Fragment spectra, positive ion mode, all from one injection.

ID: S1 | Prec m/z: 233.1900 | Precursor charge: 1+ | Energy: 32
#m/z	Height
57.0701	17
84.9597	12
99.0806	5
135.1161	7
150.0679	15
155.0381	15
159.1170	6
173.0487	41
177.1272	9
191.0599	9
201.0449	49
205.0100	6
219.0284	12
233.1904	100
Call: The ion is C16H25O+. This ion alone may not settle the call. Much of the strong signal is not assigned to this ion. The spectrum may be mixed. Retention 906 s.

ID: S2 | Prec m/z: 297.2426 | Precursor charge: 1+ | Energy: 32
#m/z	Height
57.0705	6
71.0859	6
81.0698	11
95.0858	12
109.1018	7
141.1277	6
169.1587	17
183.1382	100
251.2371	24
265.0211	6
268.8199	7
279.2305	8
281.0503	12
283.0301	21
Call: Likely formula C18H32O3 ([M+H]+, ion C18H33O3+). The spectrum may be mixed. Retention 906 s.
Peak assignments: m/z 57.0705 C4H9+ | m/z 71.0859 C5H11+ | m/z 81.0698 C6H9+ | m/z 95.0858 C7H11+ | m/z 109.1018 C8H13+ (loss of C10H20O3) | m/z 141.1277 C9H17O+ (loss of C9H16O2) | m/z 169.1587 C11H21O+ (loss of C7H12O2) | m/z 183.1382 C11H19O2+ (loss of C7H14O) | m/z 251.2371 C17H31O+ (loss of CH2O2)

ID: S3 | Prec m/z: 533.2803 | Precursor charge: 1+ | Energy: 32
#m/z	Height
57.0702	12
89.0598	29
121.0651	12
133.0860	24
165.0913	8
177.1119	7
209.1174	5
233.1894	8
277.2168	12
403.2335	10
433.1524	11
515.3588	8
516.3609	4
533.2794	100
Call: Likely formula C35H36N2O3 ([M+H]+, ion C35H37N2O3+). Class: Benzopyrans. This scan alone may not settle the call. The spectrum may be mixed. Retention 907 s.
Peak assignments: m/z 57.0702 C4H9+ | m/z 121.0651 C8H9O+ | m/z 165.0913 C10H13O2+ | m/z 209.1174 C12H17O3+ | m/z 233.1894 C16H25O+ | m/z 533.2794 precursor
Chance of each structure for C35H36N2O3 [M+H]+: 2-Anilino-3-methyl-6-(dibutylamino)fluoran, CCCCN(CCCC)c1ccc2c(c1)Oc1cc(C)c(Nc3ccccc3)cc1C21OC(=O)c2ccccc21 (0.30) | CCCCN(CCCC)c1ccc2c(c1)Oc1cc(Nc3ccccc3)c(C)cc1C21OC(=O)c2ccccc21 (0.04) | CCCCN(CCCC)c1ccc2c(c1)C1(OC(=O)c3ccccc31)c1cc(Nc3ccccc3)c(C)cc1O2 (0.03) | other (0.63)

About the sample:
MS platform: Thermo Q Exactive HF-X Orbitrap
Study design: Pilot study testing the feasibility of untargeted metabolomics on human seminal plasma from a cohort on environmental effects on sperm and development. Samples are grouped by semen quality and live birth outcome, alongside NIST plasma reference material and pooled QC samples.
Run type: pooled QC
Sample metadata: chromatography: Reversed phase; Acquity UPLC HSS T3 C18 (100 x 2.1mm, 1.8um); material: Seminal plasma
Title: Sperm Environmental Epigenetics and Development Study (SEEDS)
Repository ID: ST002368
